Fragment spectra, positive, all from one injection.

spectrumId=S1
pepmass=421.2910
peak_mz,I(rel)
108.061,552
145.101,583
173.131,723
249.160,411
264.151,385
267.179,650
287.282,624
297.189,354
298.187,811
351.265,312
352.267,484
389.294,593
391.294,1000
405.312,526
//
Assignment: By mass alone: 145.101 C11H13+. No formula scored well. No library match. Elutes at 504 s.

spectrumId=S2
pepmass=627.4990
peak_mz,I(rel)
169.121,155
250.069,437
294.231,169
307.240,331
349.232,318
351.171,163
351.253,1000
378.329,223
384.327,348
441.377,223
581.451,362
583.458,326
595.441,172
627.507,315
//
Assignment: No formula scored well. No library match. Elutes at 487 s.

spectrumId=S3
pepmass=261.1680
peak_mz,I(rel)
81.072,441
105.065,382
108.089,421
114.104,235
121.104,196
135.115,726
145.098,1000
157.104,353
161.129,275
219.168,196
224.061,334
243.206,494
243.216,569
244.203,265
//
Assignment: No formula scored well. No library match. Elutes at 498 s.

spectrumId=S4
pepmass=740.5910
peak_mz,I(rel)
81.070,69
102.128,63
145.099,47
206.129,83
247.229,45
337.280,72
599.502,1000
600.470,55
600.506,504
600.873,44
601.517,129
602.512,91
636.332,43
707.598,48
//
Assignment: By mass alone: 102.128 C6H16N+, 81.070 C6H9+. No formula scored well. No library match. Elutes at 497 s.

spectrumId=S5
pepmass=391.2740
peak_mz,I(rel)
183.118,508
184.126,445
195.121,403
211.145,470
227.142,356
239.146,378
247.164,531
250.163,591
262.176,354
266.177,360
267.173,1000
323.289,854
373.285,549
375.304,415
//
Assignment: No formula scored well. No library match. Elutes at 502 s.

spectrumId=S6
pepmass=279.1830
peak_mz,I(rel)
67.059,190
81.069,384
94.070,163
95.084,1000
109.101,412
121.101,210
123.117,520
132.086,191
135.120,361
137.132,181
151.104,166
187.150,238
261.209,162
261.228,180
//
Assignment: By mass alone: 123.117 C9H15+, 121.101 C9H13+, 109.101 C8H13+. No formula scored well. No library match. Elutes at 496 s.

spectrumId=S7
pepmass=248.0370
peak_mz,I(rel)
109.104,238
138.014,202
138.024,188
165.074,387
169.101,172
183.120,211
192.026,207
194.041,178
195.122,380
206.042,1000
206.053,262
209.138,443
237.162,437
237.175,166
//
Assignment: No formula scored well. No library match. Elutes at 493 s.

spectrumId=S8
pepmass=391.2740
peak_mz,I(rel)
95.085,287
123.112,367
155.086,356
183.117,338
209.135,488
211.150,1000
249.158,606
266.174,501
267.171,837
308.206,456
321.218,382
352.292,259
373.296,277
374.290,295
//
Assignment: By mass alone: 155.086 C12H11+, 95.085 C7H11+. No formula scored well. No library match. Elutes at 503 s.

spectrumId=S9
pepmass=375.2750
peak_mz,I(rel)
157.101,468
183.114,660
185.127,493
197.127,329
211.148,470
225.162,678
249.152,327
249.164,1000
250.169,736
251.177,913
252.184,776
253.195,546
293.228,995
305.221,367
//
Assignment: By mass alone: 157.101 C12H13+. No formula scored well. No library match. Elutes at 499 s.

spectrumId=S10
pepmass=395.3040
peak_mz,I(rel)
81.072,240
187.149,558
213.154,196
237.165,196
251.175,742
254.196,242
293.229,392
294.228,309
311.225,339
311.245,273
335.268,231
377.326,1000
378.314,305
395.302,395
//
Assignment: No formula scored well. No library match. Elutes at 492 s.

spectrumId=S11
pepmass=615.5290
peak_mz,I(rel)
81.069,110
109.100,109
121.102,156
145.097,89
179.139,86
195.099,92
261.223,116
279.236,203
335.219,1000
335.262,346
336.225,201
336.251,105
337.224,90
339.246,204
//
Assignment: By mass alone: 145.097 C6H13N2O2+, 121.102 C9H13+. No formula scored well. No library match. Elutes at 503 s.

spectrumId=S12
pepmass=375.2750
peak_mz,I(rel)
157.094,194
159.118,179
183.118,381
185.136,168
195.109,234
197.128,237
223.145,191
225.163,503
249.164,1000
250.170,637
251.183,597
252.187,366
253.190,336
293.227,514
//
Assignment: By mass alone: 159.118 C12H15+. No formula scored well. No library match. Elutes at 498 s.

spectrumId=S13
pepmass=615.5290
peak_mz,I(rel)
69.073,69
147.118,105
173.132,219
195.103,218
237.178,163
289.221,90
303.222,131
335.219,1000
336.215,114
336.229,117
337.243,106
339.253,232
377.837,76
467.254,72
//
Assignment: By mass alone: 173.132 C13H17+, 147.118 C11H15+. No formula scored well. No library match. Elutes at 504 s.

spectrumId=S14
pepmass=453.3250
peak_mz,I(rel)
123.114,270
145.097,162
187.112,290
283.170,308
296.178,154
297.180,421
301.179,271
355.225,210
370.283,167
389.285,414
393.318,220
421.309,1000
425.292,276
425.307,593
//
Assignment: Losses from the precursor: C2H4 to 425.292. No formula scored well. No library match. Elutes at 501 s.

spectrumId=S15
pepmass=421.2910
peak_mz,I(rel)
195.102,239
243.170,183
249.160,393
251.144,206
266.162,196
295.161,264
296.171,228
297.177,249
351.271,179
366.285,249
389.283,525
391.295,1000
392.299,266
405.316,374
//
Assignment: No formula scored well. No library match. Elutes at 503 s.

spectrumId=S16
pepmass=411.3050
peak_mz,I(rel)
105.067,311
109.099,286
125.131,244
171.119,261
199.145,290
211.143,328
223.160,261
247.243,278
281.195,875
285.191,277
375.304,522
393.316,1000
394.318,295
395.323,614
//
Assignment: No formula scored well. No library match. Elutes at 496 s.

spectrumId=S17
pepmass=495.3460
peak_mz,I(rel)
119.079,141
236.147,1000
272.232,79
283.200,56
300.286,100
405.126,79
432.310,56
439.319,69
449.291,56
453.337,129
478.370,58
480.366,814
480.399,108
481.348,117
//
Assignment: Best ion formula, uncertain: C30H48NaO4+. Some main peaks are unassigned, so the spectrum may be mixed. Elutes at 487 s.

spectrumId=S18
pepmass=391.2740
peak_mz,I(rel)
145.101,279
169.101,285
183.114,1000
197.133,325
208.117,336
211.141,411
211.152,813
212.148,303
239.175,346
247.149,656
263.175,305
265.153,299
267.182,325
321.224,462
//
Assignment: By mass alone: 169.101 C13H13+, 145.101 C11H13+. No formula scored well. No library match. Elutes at 504 s.

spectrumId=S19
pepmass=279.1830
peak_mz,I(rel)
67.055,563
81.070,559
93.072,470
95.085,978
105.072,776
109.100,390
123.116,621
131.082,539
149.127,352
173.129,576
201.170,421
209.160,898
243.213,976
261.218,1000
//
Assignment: By mass alone: 173.129 C8H17N2O2+, 131.082 C5H11N2O2+, 81.070 C6H9+, 67.055 C5H7+. No formula scored well. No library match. Elutes at 496 s.

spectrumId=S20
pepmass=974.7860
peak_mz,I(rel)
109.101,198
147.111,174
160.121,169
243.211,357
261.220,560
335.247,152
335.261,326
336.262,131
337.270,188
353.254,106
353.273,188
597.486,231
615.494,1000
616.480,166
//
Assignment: By mass alone: 109.101 C8H13+. No formula scored well. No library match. Elutes at 489 s.

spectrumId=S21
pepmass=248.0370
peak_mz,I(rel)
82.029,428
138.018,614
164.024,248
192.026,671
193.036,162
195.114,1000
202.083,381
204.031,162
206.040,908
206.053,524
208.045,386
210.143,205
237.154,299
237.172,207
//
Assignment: By mass alone: 138.018 C6H4NO3+, 82.029 C4H4NO+. No formula scored well. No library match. Elutes at 492 s.

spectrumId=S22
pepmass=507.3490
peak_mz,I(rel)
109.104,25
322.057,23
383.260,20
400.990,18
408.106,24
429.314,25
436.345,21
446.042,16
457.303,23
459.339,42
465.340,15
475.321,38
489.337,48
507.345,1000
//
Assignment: Losses from the precursor: H2O to 489.337, C2H2O to 465.340. No formula scored well. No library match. Elutes at 503 s.

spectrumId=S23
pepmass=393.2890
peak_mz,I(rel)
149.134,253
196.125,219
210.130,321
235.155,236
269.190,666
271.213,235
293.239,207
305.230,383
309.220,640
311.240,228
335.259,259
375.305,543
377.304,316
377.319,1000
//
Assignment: No formula scored well. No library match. Elutes at 499 s.

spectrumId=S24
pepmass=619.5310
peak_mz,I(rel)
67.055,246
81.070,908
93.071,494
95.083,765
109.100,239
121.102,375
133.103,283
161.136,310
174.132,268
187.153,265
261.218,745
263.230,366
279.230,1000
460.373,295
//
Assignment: Best ion formula, uncertain: C39H71O5+. Elutes at 503 s.

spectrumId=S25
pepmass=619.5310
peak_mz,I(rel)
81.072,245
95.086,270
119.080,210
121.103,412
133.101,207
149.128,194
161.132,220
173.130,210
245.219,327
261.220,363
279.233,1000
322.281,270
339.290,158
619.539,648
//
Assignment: Best ion formula, uncertain: C39H71O5+. Elutes at 504 s.

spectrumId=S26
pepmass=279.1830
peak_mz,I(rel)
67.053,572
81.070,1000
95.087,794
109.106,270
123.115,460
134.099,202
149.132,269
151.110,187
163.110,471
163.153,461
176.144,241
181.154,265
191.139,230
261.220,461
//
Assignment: By mass alone: 81.070 C6H9+. No formula scored well. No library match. Elutes at 495 s.

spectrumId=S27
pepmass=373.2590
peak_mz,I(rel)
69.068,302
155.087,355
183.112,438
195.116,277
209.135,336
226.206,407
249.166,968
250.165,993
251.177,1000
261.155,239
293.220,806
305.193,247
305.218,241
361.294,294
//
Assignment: No formula scored well. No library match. Elutes at 488 s.

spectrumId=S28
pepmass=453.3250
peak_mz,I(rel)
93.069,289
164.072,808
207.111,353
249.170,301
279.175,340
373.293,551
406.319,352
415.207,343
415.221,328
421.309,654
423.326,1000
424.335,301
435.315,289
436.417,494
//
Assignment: Losses from the precursor: H2O to 435.315. No formula scored well. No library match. Elutes at 504 s.

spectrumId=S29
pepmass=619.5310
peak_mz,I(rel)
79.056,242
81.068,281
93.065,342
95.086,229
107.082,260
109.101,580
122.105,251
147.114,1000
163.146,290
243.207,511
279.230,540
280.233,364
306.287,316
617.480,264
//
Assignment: Best ion formula, uncertain: C39H71O5+. Elutes at 502 s.

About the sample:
Organism or sample type: Lecanicillium psalliotae
Instrument: Xevo TQ MS
Strain: H35
Medium: oats
Project: L psaliote H35 pure compared on three substrates
MassIVE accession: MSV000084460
